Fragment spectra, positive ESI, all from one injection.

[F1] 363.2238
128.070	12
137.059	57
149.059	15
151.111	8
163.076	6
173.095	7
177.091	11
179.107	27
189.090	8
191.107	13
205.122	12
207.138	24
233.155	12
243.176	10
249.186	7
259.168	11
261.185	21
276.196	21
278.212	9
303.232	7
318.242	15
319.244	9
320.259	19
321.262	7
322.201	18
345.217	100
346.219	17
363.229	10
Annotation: Candidate ion formulas, none certain: C20H31N2O4+, score 0.63. If right, neutral C20H30N2O4, [M+H]+. Assuming C20H31N2O4+: assigned ions: 345.217 C20H29N2O3+, 322.201 C18H28NO4+, 278.212 C17H28NO2+, 276.196 C17H26NO2+, 261.185 C17H25O2+, 259.168 C17H23O2+, 249.186 C16H25O2+, 207.138 C13H19O2+, 205.122 C13H17O2+, 191.107 C12H15O2+, 189.090 C12H13O2+, 179.107 C11H15O2+, 177.091 C11H13O2+, 173.095 C12H13O+, 163.076 C10H11O2+, 151.111 C10H15O+, 149.059 C9H9O2+, 137.059 C8H9O2+, 128.070 C6H10NO2+. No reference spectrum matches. tR 427 s.

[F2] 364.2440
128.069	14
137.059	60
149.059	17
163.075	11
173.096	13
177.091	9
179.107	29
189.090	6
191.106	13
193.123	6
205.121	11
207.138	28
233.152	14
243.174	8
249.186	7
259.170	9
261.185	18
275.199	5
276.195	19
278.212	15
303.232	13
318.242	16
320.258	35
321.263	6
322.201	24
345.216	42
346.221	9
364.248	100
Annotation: Tentative composition C21H34NO4+. Estimated probability 0.63. tR 428 s.
Annotated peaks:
128.069 = C6H10NO2+
137.059 = C8H9O2+
149.059 = C9H9O2+
163.075 = C10H11O2+
173.096 = C12H13O+
177.091 = C11H13O2+
179.107 = C11H15O2+
189.090 = C12H13O2+
191.106 = C12H15O2+
193.123 = C12H17O2+
205.121 = C13H17O2+
207.138 = C13H19O2+
233.152 = C15H21O2+
243.174 = C17H23O+
249.186 = C16H25O2+
259.170 = C17H23O2+
261.185 = C17H25O2+
275.199 = C18H27O2+ loss of C3H7NO2
276.195 = C17H26NO2+ loss of C4H8O2
278.212 = C17H28NO2+ loss of C4H6O2
303.232 = C20H31O2+ loss of CH3NO2
318.242 = C20H32NO2+ loss of CH2O2
320.258 = C20H34NO2+ loss of CO2
322.201 = C18H28NO4+ loss of C3H6
364.248 = C21H34NO4+ precursor

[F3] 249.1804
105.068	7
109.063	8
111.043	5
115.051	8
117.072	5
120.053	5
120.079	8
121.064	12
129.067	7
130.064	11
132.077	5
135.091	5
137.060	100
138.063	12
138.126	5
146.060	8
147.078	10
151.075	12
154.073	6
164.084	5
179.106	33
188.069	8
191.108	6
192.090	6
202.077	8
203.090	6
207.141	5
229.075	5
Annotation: Candidate ion formulas, none certain: C16H25O2+, score 0.19. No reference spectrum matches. tR 430 s.

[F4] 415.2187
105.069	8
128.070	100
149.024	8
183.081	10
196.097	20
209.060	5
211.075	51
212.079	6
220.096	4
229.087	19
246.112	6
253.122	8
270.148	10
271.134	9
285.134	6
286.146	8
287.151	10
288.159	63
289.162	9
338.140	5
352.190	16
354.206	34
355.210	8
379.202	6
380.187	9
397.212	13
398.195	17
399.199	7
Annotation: Ion C23H31N2O5+, likely [M+H]+ of C23H30N2O5; structure open. Estimated probability 0.76. tR 433 s.
Annotated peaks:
105.069 = C8H9+
128.070 = C6H10NO2+
149.024 = C8H5O3+
183.081 = C13H11O+
196.097 = C10H14NO3+
209.060 = C14H9O2+
211.075 = C14H11O2+
220.096 = C12H14NO3+
229.087 = C14H13O3+
246.112 = C14H16NO3+
253.122 = C17H17O2+
270.148 = C17H20NO2+
287.151 = C20H19N2+
288.159 = C17H22NO3+
338.140 = C20H20NO4+ loss of C3H11NO
352.190 = C22H26NO3+ loss of CH5NO2
354.206 = C22H28NO3+ loss of CH3NO2
379.202 = C23H27N2O3+ loss of 2 H2O
380.187 = C23H26NO4+ loss of H2O + NH3
397.212 = C23H29N2O4+ loss of H2O
398.195 = C23H28NO5+ loss of NH3

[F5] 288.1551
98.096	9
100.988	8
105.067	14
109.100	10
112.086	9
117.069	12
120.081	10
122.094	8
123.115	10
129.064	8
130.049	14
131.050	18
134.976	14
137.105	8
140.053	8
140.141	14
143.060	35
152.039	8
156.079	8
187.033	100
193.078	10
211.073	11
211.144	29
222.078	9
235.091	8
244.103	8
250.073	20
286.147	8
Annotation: By mass alone: 140.141 C9H18N+, 120.081 C8H10N+, 98.096 C6H12N+. Formula: undetermined. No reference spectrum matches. tR 433 s.

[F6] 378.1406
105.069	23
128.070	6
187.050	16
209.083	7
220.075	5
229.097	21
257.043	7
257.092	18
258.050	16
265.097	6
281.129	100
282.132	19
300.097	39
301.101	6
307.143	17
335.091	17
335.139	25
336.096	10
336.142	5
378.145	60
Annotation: Neutral losses: C6H6 to 300.097. Candidate ion formulas, none certain: C21H20N3O4+, score 0.10. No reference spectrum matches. tR 438 s.

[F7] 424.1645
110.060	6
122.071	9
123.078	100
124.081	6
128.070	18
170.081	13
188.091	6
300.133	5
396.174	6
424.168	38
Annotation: Candidate ion formulas, none certain: C23H26N3O3S+, score 0.13. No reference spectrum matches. tR 438 s.

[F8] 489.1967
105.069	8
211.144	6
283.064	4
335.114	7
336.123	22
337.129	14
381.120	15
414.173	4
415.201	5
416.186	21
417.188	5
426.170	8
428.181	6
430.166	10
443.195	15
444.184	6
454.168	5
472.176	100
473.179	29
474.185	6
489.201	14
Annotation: Neutral losses: CH2O2 to 443.195. Candidate ion formulas, none certain: C28H29N2O6+, score 0.24. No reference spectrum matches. tR 443 s.

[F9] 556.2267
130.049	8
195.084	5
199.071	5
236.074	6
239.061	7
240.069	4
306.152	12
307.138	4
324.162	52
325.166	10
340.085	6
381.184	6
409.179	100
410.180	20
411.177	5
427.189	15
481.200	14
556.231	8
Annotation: Ion C25H38N3O9S+, likely [M+H]+ of C25H37N3O9S; structure open. Likely class: Carboxylic acids and derivatives. Estimated probability 0.81. tR 444 s.
Annotated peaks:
130.049 = C5H8NO3+
340.085 = C15H18NO6S+
427.189 = C20H31N2O6S+
481.200 = C23H33N2O7S+ loss of C2H5NO2
556.231 = C25H38N3O9S+ precursor

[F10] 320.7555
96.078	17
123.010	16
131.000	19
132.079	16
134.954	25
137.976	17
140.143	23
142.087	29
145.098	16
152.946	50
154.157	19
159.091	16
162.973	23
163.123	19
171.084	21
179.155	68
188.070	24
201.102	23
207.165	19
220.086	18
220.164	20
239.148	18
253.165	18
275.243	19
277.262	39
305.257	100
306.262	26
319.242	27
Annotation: Formula: undetermined. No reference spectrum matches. tR 445 s.

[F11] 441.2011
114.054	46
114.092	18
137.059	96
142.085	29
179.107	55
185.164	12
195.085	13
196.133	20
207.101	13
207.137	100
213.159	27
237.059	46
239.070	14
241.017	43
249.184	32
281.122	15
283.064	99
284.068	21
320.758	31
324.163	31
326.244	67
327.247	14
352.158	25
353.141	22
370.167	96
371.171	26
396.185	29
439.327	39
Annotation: Candidate ion formulas, none certain: C24H30ClN4O2+, score 0.16. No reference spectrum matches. tR 445 s.

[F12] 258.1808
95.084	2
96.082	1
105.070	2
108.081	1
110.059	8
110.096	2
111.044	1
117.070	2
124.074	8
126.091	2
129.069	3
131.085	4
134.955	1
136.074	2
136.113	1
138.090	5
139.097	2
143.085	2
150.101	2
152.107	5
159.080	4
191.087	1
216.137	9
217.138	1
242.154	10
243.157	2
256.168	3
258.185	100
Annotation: By mass alone: 108.081 C7H10N+, 96.082 C6H10N+. Candidate ion formulas, none certain: C17H24NO+, score 0.36. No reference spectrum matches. tR 446 s.

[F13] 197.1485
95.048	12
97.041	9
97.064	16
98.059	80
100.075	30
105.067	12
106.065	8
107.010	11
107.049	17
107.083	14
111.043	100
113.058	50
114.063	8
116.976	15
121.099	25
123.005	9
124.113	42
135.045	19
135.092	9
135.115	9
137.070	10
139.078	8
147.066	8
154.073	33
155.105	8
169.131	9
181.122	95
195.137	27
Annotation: Formula: undetermined. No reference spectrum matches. tR 448 s.

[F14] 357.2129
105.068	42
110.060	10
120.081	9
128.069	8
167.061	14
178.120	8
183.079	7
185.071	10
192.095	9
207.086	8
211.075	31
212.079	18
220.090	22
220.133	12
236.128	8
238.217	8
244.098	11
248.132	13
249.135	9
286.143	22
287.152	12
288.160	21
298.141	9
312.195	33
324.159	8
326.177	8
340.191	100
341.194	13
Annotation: Neutral losses: CH3NO to 312.195. Candidate ion formulas, none certain: C21H29N2O3+, score 0.09. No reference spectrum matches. tR 456 s.

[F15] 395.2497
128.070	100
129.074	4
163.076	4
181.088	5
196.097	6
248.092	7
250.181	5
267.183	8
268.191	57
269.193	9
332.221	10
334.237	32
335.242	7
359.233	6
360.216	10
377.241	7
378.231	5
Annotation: Tentative composition C21H35N2O5+. Estimated probability 0.51. tR 460 s.
Annotated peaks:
128.070 = C6H10NO2+
163.076 = C10H11O2+
196.097 = C10H14NO3+
250.181 = C15H24NO2+
267.183 = C18H23N2+
268.191 = C15H26NO3+
332.221 = C20H30NO3+ loss of CH5NO2
334.237 = C20H32NO3+ loss of CH3NO2
359.233 = C21H31N2O3+ loss of 2 H2O
360.216 = C21H30NO4+ loss of H2O + NH3
377.241 = C21H33N2O4+ loss of H2O

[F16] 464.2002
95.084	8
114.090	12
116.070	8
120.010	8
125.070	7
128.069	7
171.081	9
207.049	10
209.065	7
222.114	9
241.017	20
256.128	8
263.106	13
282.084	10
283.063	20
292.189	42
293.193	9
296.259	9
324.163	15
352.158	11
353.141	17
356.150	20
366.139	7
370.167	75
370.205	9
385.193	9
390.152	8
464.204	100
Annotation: By mass alone: 116.070 C5H10NO2+. Formula: undetermined. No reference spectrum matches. tR 460 s.

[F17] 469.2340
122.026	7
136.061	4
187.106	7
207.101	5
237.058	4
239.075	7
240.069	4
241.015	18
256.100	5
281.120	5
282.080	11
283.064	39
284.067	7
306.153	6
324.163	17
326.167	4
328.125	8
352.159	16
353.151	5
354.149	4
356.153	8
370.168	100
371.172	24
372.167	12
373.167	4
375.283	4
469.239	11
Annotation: Candidate ion formulas, none certain: C23H37N2O6S+, score 0.20. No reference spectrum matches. tR 462 s.

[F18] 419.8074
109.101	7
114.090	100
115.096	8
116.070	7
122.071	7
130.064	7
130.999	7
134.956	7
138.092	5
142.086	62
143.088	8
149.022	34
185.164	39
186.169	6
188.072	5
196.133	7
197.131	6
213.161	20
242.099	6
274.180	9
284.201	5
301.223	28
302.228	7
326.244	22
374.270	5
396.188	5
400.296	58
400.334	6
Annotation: By mass alone: 138.092 C8H12NO+, 116.070 C5H10NO2+. Formula: undetermined. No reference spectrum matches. tR 465 s.

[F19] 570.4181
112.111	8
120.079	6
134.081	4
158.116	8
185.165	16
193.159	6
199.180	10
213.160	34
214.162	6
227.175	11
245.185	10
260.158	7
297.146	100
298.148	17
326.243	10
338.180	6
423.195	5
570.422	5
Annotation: Ion C29H56N5O6+, likely [M+H]+ of C29H55N5O6; structure open. Likely class: Carboxylic acids and derivatives. This scan alone may not settle the call. Estimated probability 0.87. tR 469 s.
Annotated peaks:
112.111 = C7H14N+
120.079 = C8H10N+
134.081 = C5H12NO3+
158.116 = C8H16NO2+
185.165 = C10H21N2O+
193.159 = C13H21O+
199.180 = C11H23N2O+
213.160 = C11H21N2O2+
245.185 = C12H25N2O3+
260.158 = C11H22N3O4+
326.243 = C17H32N3O3+
570.422 = C29H56N5O6+ precursor

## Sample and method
Species: Photorhabdus or Xenorhabdus
Instrument: impact
Preparation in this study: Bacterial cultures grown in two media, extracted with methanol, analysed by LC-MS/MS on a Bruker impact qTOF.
Material: bacterial culture extract
Method: Bruker impact qTOF LC-MS/MS
Extract: methanol
Data set: PhotoXeno Thai screen
Accession: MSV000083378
